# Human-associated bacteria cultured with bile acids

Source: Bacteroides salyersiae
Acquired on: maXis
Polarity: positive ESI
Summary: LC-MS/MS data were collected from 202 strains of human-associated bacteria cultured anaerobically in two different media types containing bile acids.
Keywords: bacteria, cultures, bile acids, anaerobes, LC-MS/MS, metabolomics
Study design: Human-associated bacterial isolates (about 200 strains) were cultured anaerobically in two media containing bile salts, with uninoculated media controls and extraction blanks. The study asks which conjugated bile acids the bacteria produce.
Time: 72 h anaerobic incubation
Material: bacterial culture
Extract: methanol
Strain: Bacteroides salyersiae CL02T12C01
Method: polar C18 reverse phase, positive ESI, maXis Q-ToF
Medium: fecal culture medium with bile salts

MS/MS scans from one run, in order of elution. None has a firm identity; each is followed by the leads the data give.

{"spectrum": 1, "precursor": 231.1716, "rt_sec": 94, "productMz": [84.0817, 86.0962, 112.0385, 116.0616, 118.9220, 122.0664, 123.0436, 124.0832, 127.0389, 128.9513, 130.0677, 136.9274, 144.0677, 152.0692, 154.9478, 157.0936, 172.0358, 178.9149, 180.0803, 180.9169, 184.1091, 184.9690, 191.1165, 212.9573, 226.0163, 229.1507], "relInt": [22, 100, 10, 10, 6, 14, 11, 8, 11, 9, 18, 10, 9, 11, 12, 8, 8, 9, 8, 10, 12, 11, 8, 7, 9, 9], "assignment": ["C5H10N+", "C5H12N+", "C5H6NO2+", "C9H8+•", "", "", "C7H7O2+", "", "C6H7O3+", "", "", "", "", "", "", "", "", "", "", "", "", "", "", "", "", ""]}
Call: Ion C11H23N2O3+, likely [M+H]+ of C11H22N2O3; structure open. Likely class: Carboxylic acids and derivatives. This scan alone may not settle the call.

{"spectrum": 2, "precursor": 360.2129, "rt_sec": 95, "productMz": [84.0804, 86.0586, 86.0961, 87.0550, 87.1008, 88.0418, 101.0728, 120.0805, 128.0178, 129.1084, 148.0605, 184.9092, 185.0538, 185.1674, 186.1657, 201.1245, 207.0790, 212.1204, 213.1593, 217.1380, 227.1021, 230.9430, 245.1292, 254.0771, 285.1283, 287.8464, 326.0330, 358.0670], "relInt": [11, 15, 100, 12, 12, 9, 8, 7, 7, 11, 39, 9, 12, 37, 17, 7, 11, 10, 10, 10, 10, 9, 11, 9, 8, 8, 9, 7], "assignment": ["C5H10N+", "", "C5H12N+", "C3H7N2O+", "", "", "", "C8H10N+", "", "", "C5H10NO4+", "", "", "", "", "C9H17N2O3+", "", "C15H16O+•", "C11H21N2O2+", "", "C10H15N2O4+", "", "C14H17N2O2+", "", "", "", "", ""]}
Call: Ion formula probably C16H30N3O6+.
Chance of each structure for C16H29N3O6 [M+H]+: Leu-Asp-Leu, CC(C)CC(N)C(=O)NC(CC(=O)O)C(=O)NC(CC(C)C)C(=O)O (0.12) | Leu-Val-Glu, CC(C)CC(N)C(=O)NC(C(=O)NC(CCC(=O)O)C(=O)O)C(C)C (0.07) | Ile-Val-Glu, CCC(C)C(N)C(=O)NC(C(=O)NC(CCC(=O)O)C(=O)O)C(C)C (0.06) | not listed (0.75)

{"spectrum": 3, "precursor": 286.1760, "rt_sec": 97, "productMz": [84.0786, 84.9594, 86.0953, 88.0380, 98.0605, 109.0624, 112.0494, 115.0554, 116.0705, 117.0759, 119.0015, 120.0793, 143.1173, 146.0574, 163.0360, 182.1123, 183.9192, 185.0941, 187.0916, 197.0388, 197.9118, 210.0962, 213.1043, 215.0930, 219.9142, 231.1252, 245.8971, 284.1244], "relInt": [8, 6, 17, 7, 10, 6, 6, 7, 100, 9, 6, 6, 92, 7, 9, 6, 14, 7, 6, 6, 8, 8, 8, 6, 8, 8, 6, 15], "assignment": ["", "", "", "", "C5H8NO+", "", "", "", "C5H10NO2+", "", "", "", "C7H15N2O+", "", "", "", "", "", "", "", "", "", "", "", "", "", "", ""]}
Call: Ion C13H24N3O4+, likely [M+H]+ of C13H23N3O4; structure open. Likely class: Carboxylic acids and derivatives.
Chance of each structure for C13H23N3O4 [M+H]+: Gly-Ile-Pro, CCC(C)C(NC(=O)CN)C(=O)N1CCCC1C(=O)O (0.14) | Gly-Leu-Pro, CC(C)CC(NC(=O)CN)C(=O)N1CCCC1C(=O)O (0.14) | CC(C)CC(N)C(=O)NCC(=O)N1CCCC1C(=O)O (0.13) | Val-Ala-Pro, CC(NC(=O)C(N)C(C)C)C(=O)N1CCCC1C(=O)O (0.09) | Ile-Gly-Pro, CCC(C)C(N)C(=O)NCC(=O)N1CCCC1C(=O)O (0.07) | not listed (0.43)

{"spectrum": 4, "precursor": 302.1710, "rt_sec": 98, "productMz": [75.0546, 86.0594, 86.0966, 87.0989, 91.0555, 100.0402, 106.9596, 115.0829, 117.0616, 126.0896, 132.0649, 138.0503, 141.0668, 143.1183, 159.1145, 167.0807, 167.1239, 168.0004, 172.9503, 190.0987, 195.1190, 196.0903, 199.1476, 201.1230, 241.1161, 273.0831, 283.8561, 292.9199], "relInt": [12, 52, 58, 11, 12, 11, 14, 11, 11, 22, 100, 11, 13, 73, 32, 12, 14, 12, 14, 16, 15, 22, 11, 12, 10, 15, 11, 12], "assignment": ["C2H7N2O+", "C4H8NO+", "C5H12N+", "", "", "C4H6NO2+", "", "", "", "", "C5H10NO3+", "", "", "C7H15N2O+", "", "C8H11N2O2+", "", "", "", "C12H14O2+•", "", "", "", "C9H17N2O3+", "", "", "", ""]}
Call: Ion formula probably C13H24N3O5+.
Chance of each structure for C13H23N3O5 [M+H]+: CC(C)CC(NC(=O)CN)C(=O)N1CC(O)CC1C(=O)O (0.19) | CCC(C)C(NC(=O)CN)C(=O)N1CC(O)CC1C(=O)O (in silico) (0.03) | CC(C)CC(N)C(=O)NCC(=O)N1CC(O)CC1C(=O)O (in silico) (0.03) | not listed (0.75)

{"spectrum": 5, "precursor": 253.1174, "rt_sec": 101, "productMz": [84.0799, 98.0595, 107.0505, 108.0422, 109.0300, 110.0716, 119.0752, 120.0810, 121.0651, 121.0843, 130.0655, 131.0668, 141.1001, 158.0493, 159.0561, 162.0898, 166.0859, 166.1088, 167.9867, 174.9905, 175.1185, 178.9865, 190.0699, 200.8687, 208.1286, 209.1179, 216.0281, 227.1393], "relInt": [15, 6, 5, 8, 5, 17, 6, 100, 5, 20, 8, 5, 6, 6, 6, 10, 18, 6, 5, 9, 6, 5, 7, 6, 6, 6, 6, 5], "assignment": ["C5H10N+", "C5H8NO+", "", "", "", "", "", "C8H10N+", "C8H9O+", "", "C9H8N+", "", "", "", "C9H7N2O+ loss of C3H10O3", "", "C9H12NO2+ loss of C3H5NO2", "", "", "", "", "", "", "", "", "", "", ""]}
Call: Ion C12H17N2O4+, likely [M+H]+ of C12H16N2O4; structure open. This scan alone may not settle the call.
Chance of each structure for C12H16N2O4 [M+H]+: H-Phe-Ser-OH, NC(Cc1ccccc1)C(=O)NC(CO)C(=O)O (0.08) | Ser-phe, NC(CO)C(=O)NC(Cc1ccccc1)C(=O)O (0.04) | not listed (0.88)

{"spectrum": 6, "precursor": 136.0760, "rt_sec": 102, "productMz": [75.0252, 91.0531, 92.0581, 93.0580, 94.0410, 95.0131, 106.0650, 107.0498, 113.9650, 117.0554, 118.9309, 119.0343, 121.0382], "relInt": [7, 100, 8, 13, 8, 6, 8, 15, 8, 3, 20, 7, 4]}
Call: The ion is C8H10NO+. This scan alone may not settle the call.

{"spectrum": 7, "precursor": 320.1253, "rt_sec": 102, "productMz": [84.0472, 100.9505, 110.0696, 114.0187, 125.0437, 129.0997, 130.0647, 132.0802, 144.0803, 152.0250, 157.9946, 159.0925, 161.0605, 161.1065, 170.0607, 171.0669, 183.1471, 198.0238, 199.0337, 201.0776, 201.9982, 219.0233, 229.9903, 231.1249, 241.9740, 254.0734, 261.0872, 262.0968], "relInt": [6, 5, 25, 9, 6, 7, 7, 29, 29, 6, 6, 100, 5, 5, 20, 7, 6, 30, 6, 6, 8, 5, 16, 7, 6, 5, 6, 6], "assignment": ["", "", "", "C4H4NO3+", "C3H9O5+", "", "C9H8N+", "C9H10N+", "C10H10N+", "", "", "C10H11N2+", "C10H9O2+", "C10H13N2+", "C11H8NO+", "", "", "", "C7H7N2O5+", "", "", "", "", "", "", "", "C13H13N2O4+ loss of C2H5NO", ""]}
Call: Ion C15H18N3O5+, likely [M+H]+ of C15H17N3O5; structure open. Likely class: Carboxylic acids and derivatives.
Chance of each structure for C15H17N3O5 [M+H]+: Tryptophyl-Aspartate, NC(Cc1c[nH]c2ccccc12)C(=O)NC(CC(=O)O)C(=O)O (0.43) | not listed (0.57)

{"spectrum": 8, "precursor": 301.1158, "rt_sec": 103, "productMz": [84.0811, 86.0605, 86.0956, 98.0953, 100.0768, 110.0671, 110.0941, 116.0722, 130.0661, 131.0455, 132.0653, 133.0682, 143.1185, 147.1093, 154.1205, 159.1121, 161.0173, 163.1050, 170.0272, 174.0533, 176.0391, 195.0787, 218.1105, 220.8855, 228.9269, 229.0064, 250.1253, 299.0308], "relInt": [12, 44, 90, 7, 6, 9, 6, 11, 8, 7, 100, 9, 49, 6, 10, 17, 7, 6, 7, 7, 6, 6, 9, 6, 6, 6, 7, 8], "assignment": ["C5H10N+", "C4H8NO+", "C5H12N+", "", "", "", "C5H13NNa+", "", "", "C4H7N2O3+", "C5H10NO3+", "", "C7H15N2O+", "", "", "C7H15N2O2+", "", "", "", "C8H9NNaO2+", "", "C12H12NaO+", "", "", "", "", "", ""]}
Call: Ion formula probably C14H18N2NaO4+. Likely class: Carboxylic acids and derivatives. Another ion of the same compound would help confirm this.

{"spectrum": 9, "precursor": 557.2615, "rt_sec": 103, "productMz": [85.0766, 116.0700, 119.0504, 127.0860, 135.0551, 136.0773, 142.0524, 145.0611, 164.1059, 165.0595, 176.0902, 215.0874, 234.1091, 262.1194, 279.1346, 280.1284, 286.1168, 287.1487, 327.1246, 341.1537, 342.1160, 348.0418, 358.0860, 371.1707, 380.0918, 387.2434, 453.2209, 492.0676], "relInt": [12, 71, 12, 21, 12, 87, 16, 14, 13, 12, 14, 13, 17, 12, 100, 27, 14, 25, 13, 15, 12, 14, 13, 13, 14, 15, 13, 13], "assignment": ["C4H9N2+", "C5H10NO2+", "", "C6H11N2O+", "C7H7N2O+", "", "C9H6N2+•", "C5H9N2O3+", "C8H12N4+•", "", "", "C5H15N2O7+", "C8H16N3O5+", "C13H16N3O3+", "C14H19N2O4+", "C13H18N3O4+", "C15H16N3O3+", "", "C19H19O5+", "", "", "", "", "", "", "C26H31N2O+", "C22H33N2O8+", ""]}
Call: The ion is C28H37N4O8+. This scan alone may not settle the call.

{"spectrum": 10, "precursor": 435.1909, "rt_sec": 104, "productMz": [83.0605, 84.0438, 84.0809, 86.0610, 102.0549, 104.0526, 126.0439, 128.0733, 144.0646, 155.1166, 156.0756, 156.0975, 158.0540, 159.0760, 160.0764, 183.1115, 201.1243, 202.1331, 203.0795, 204.0706, 204.1247, 205.0925, 207.0786, 229.1228, 318.1293, 335.0891, 336.0989, 416.1609], "relInt": [18, 48, 21, 31, 42, 78, 18, 17, 34, 23, 22, 20, 16, 42, 15, 55, 100, 21, 20, 16, 20, 15, 21, 27, 17, 16, 17, 16], "assignment": ["C4H7N2+", "C4H6NO+", "C5H10N+", "C4H8NO+", "C4H8NO2+", "C4H10NS+", "", "", "C6H10NO3+", "", "", "", "", "C6H11N2O3+", "C10H10NO+", "", "C9H17N2O3+", "C12H16N3+", "", "C11H12N2S+•", "C12H16N2O+•", "C6H13N4O4+", "", "C15H17O2+", "C12H20N3O7+", "C12H19N2O7S+", "C12H20N2O7S+•", ""]}
Call: Ion formula probably C17H31N4O7S+.

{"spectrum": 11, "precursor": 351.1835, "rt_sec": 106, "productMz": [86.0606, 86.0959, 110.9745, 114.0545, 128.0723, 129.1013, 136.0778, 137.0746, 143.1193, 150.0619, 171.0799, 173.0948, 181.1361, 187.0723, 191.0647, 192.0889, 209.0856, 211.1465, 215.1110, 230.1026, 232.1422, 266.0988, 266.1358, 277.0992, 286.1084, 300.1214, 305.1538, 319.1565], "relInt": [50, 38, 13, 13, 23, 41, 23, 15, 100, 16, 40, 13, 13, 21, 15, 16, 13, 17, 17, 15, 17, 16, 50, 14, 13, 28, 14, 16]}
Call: Ion formula probably C19H28ClN2O2+. This scan alone may not settle the call.

{"spectrum": 12, "precursor": 315.1796, "rt_sec": 107, "productMz": [86.0955, 113.0342, 114.0918, 116.0694, 130.0662, 131.0668, 136.9325, 139.0465, 139.0890, 156.0752, 158.0918, 159.0583, 159.0996, 167.0836, 169.0422, 169.0979, 170.0565, 173.1278, 178.0687, 186.1174, 187.0159, 191.0811, 238.0457, 298.1540, 299.1565, 302.0157, 313.1210, 315.1774], "relInt": [21, 11, 12, 16, 100, 10, 6, 6, 13, 9, 10, 6, 9, 17, 7, 33, 13, 16, 7, 7, 7, 8, 7, 41, 10, 7, 9, 15], "assignment": ["C5H12N+", "C4H5N2O2+", "C6H12NO+", "", "", "", "", "", "", "", "C6H12N3O2+", "", "", "", "", "C8H13N2O2+", "", "C8H17N2O2+", "", "", "", "C10H11N2O2+", "", "C17H20N3O2+ loss of NH3", "", "", "", ""]}
Call: Ion C17H23N4O2+, likely [M+H]+ of C17H22N4O2; structure open. This scan alone may not settle the call.

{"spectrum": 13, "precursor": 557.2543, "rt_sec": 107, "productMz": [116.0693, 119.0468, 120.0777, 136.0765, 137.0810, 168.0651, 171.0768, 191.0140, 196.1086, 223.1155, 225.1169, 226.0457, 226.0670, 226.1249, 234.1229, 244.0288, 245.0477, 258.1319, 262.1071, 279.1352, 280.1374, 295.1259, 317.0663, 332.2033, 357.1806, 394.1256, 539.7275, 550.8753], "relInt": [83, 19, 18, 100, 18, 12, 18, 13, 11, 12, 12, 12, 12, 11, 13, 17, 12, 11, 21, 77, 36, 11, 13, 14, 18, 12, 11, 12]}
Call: By mass alone: 136.0765 C8H10NO+.

{"spectrum": 14, "precursor": 384.1129, "rt_sec": 109, "productMz": [91.0531, 101.0705, 110.0686, 116.0700, 118.0895, 129.1028, 136.0720, 162.0766, 166.1192, 168.9837, 179.1130, 192.0554, 206.0658, 209.0916, 210.1211, 211.1464, 214.0258, 218.0600, 226.1603, 238.9789, 251.1151, 252.0730, 253.0764, 266.1224, 282.9957, 286.1503, 299.6928, 339.9307], "relInt": [13, 16, 12, 16, 14, 16, 25, 25, 17, 17, 15, 69, 22, 21, 11, 11, 11, 12, 14, 11, 13, 100, 12, 11, 12, 47, 18, 16], "assignment": ["", "C4H9N2O+", "", "C5H10NO2+", "", "C6H13N2O+", "C3H10N3O3+", "", "", "", "", "", "C7H12NO6+", "C10H13N2O3+", "", "", "", "", "", "", "", "C9H10N5O4+ from *n1cnc2c(NC(CC(=O)O)C(=O)O)ncnc21", "", "", "", "", "", ""]}
Call: Likely S-N6-succinyladenosine, O=C(O)CC(Nc1ncnc2c1ncn2C1OC(CO)C(O)C1O)C(=O)O (C14H17N5O8, [M+H]+). This scan alone may not settle the call.
Chance of each structure for C14H17N5O8 [M+H]+: S-N6-succinyladenosine, O=C(O)CC(Nc1ncnc2c1ncn2C1OC(CO)C(O)C1O)C(=O)O (0.77) | not listed (0.23)

{"spectrum": 15, "precursor": 254.1006, "rt_sec": 110, "productMz": [84.0429, 84.0794, 86.0613, 94.0642, 97.9935, 103.0551, 105.0683, 110.0602, 112.0400, 120.0811, 121.0839, 122.0242, 128.0013, 132.0796, 140.0361, 144.0801, 148.1095, 152.1055, 160.0844, 166.0862, 168.9238, 175.1292, 177.1105, 179.0580, 181.0145, 188.0227, 191.1154, 215.9069], "relInt": [4, 4, 4, 4, 4, 8, 8, 7, 20, 100, 12, 8, 4, 11, 10, 9, 13, 4, 5, 6, 5, 11, 4, 5, 7, 6, 4, 4], "assignment": ["", "", "", "C6H8N+", "", "C8H7+", "", "C6H8NO+", "C5H6NO2+", "C8H10N+", "", "C6H4NO2+", "", "", "", "C10H10N+", "", "", "", "C9H12NO2+ loss of C3H4O3", "", "", "", "", "", "", "", ""]}
Call: Ion formula probably C12H16NO5+. This scan alone may not settle the call.

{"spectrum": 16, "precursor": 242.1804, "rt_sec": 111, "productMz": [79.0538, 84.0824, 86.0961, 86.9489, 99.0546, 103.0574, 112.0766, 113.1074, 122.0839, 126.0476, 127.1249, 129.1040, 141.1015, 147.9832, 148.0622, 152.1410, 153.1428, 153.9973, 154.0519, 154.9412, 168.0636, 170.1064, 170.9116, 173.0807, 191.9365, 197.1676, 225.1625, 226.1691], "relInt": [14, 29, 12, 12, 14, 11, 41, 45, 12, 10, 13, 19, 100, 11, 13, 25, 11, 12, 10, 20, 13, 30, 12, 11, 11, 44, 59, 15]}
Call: Unknown.

{"spectrum": 17, "precursor": 326.2086, "rt_sec": 112, "productMz": [84.0443, 86.0947, 88.0445, 96.0433, 98.0590, 99.9877, 116.0720, 117.0704, 127.0880, 129.1020, 141.1047, 156.0794, 165.0835, 167.1176, 169.0965, 183.1510, 185.0125, 186.1232, 197.1254, 199.1782, 202.8529, 203.1113, 211.1812, 213.1240, 214.1234, 235.9855, 263.0588, 296.0999], "relInt": [6, 8, 5, 7, 4, 4, 30, 4, 16, 4, 9, 7, 4, 4, 5, 8, 4, 14, 5, 4, 4, 4, 5, 100, 6, 4, 4, 5], "assignment": ["C4H6NO+", "", "", "", "", "", "", "", "", "", "", "", "", "", "C8H13N2O2+", "", "", "C8H16N3O2+", "", "", "", "", "C12H23N2O+", "C10H17N2O3+", "C14H16NO+", "", "", ""]}
Call: Ion C16H28N3O4+, likely [M+H]+ of C16H27N3O4; structure open.
Chance of each structure for C16H27N3O4 [M+H]+: Ile-Pro-Pro, CCC(C)C(N)C(=O)N1CCCC1C(=O)N1CCCC1C(=O)O (0.39) | Leu-Pro-Pro, CC(C)CC(N)C(=O)N1CCCC1C(=O)N1CCCC1C(=O)O (0.30) | not listed (0.31)

{"spectrum": 18, "precursor": 260.0923, "rt_sec": 112, "productMz": [82.0634, 86.0961, 91.0548, 93.0668, 95.0578, 105.0446, 107.0492, 110.0725, 112.0360, 121.0647, 127.9562, 132.1021, 133.0609, 136.9263, 140.0420, 142.0678, 145.0148, 160.0509, 172.0530, 172.9587, 183.0913, 209.0887, 209.1315, 218.9503, 223.2552, 230.9320, 245.0826, 258.0141], "relInt": [7, 14, 19, 15, 6, 9, 7, 7, 8, 100, 9, 9, 7, 13, 12, 8, 9, 10, 8, 9, 8, 8, 8, 6, 7, 6, 7, 10], "assignment": ["", "", "C7H7+", "", "", "", "C7H7O+", "", "", "C8H9O+", "", "", "", "", "", "", "", "C10H8O2+•", "", "", "", "", "", "", "", "", "", ""]}
Call: Ion formula probably C14H14NO4+.

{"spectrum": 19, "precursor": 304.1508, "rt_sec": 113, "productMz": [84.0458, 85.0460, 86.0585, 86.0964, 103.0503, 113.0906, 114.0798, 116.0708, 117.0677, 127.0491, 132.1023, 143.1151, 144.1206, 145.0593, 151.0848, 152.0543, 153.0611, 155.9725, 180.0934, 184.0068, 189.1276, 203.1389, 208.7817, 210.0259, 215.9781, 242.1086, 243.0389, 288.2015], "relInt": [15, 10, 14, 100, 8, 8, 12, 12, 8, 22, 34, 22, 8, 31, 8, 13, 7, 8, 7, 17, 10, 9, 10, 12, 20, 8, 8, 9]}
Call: The ion is C12H22N3O6+. This scan alone may not settle the call.
